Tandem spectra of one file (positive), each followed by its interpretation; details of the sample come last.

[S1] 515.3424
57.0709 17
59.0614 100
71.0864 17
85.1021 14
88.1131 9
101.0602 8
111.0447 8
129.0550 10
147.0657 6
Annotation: Low-mass fragments fit 88.1131 C5H14N+, 85.1021 C6H13+, 71.0864 C5H11+, 59.0614 C2H7N2+, 57.0709 C4H9+. No confident formula. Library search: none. RT 5.9 min.

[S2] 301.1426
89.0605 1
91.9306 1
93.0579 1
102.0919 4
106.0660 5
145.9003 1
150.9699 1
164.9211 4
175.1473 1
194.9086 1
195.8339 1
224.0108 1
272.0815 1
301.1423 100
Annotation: Low-mass fragments fit 106.0660 C7H8N+, 89.0605 C4H9O2+. Possible markers: 89.0605 (polyethylene glycol unit). No confident formula. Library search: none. RT 5.9 min.

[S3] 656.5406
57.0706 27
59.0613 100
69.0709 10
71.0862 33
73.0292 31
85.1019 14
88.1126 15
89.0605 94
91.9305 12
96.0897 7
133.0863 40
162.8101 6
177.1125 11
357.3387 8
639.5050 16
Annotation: Low-mass fragments fit 89.0605 C4H9O2+, 88.1126 C5H14N+, 85.1019 C6H13+, 73.0292 C3H5O2+, 71.0862 C5H11+, 69.0709 C5H9+, 59.0613 C2H7N2+, 57.0706 C4H9+. Possible markers: 89.0605 (polyethylene glycol unit). No confident formula. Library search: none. RT 5.9 min.

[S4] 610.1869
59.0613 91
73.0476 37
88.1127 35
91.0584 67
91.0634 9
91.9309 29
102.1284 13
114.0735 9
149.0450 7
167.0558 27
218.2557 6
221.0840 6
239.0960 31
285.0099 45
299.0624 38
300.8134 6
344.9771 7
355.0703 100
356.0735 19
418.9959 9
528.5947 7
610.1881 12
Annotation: Reads as siloxane background ion. RT 5.9 min.

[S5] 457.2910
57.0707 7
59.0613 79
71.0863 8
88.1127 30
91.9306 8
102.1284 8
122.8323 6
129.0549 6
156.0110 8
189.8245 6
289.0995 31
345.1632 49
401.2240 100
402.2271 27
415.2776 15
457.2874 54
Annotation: Low-mass fragments fit 102.1284 C6H16N+, 88.1127 C5H14N+, 71.0863 C5H11+, 59.0613 C2H7N2+, 57.0707 C4H9+. No confident formula. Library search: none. RT 5.9 min.

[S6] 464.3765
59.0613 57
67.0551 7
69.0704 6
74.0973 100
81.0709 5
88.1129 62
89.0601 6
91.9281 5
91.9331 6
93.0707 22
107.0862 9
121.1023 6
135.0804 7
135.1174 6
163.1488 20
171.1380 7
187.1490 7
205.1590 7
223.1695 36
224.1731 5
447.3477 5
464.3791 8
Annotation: Low-mass fragments fit 163.1488 C12H19+, 135.1174 C10H15+, 121.1023 C9H13+, 107.0862 C8H11+, 93.0707 C7H9+, 89.0601 C4H9O2+, 88.1129 C5H14N+, 81.0709 C6H9+, 74.0973 C4H12N+, 69.0704 C5H9+, 67.0551 C5H7+, 59.0613 C2H7N2+. No confident formula. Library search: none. RT 6.0 min.

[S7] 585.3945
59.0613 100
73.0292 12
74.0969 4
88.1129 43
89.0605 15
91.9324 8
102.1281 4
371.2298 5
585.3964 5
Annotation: Low-mass fragments fit 89.0605 C4H9O2+, 88.1129 C5H14N+, 73.0292 C3H5O2+, 59.0613 C2H7N2+. No confident formula. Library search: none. RT 6.0 min.

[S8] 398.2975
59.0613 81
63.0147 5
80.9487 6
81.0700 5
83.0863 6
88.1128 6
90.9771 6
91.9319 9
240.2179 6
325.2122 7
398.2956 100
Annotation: Low-mass fragments fit 88.1128 C5H14N+, 83.0863 C6H11+, 81.0700 C6H9+, 59.0613 C2H7N2+. No confident formula. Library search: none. RT 6.0 min.

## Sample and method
MS platform: Q-Exactive
Study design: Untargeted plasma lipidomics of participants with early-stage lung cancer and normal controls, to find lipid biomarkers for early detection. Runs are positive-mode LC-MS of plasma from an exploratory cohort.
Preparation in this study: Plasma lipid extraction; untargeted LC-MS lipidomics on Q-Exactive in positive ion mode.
Run type: pooled QC
Project: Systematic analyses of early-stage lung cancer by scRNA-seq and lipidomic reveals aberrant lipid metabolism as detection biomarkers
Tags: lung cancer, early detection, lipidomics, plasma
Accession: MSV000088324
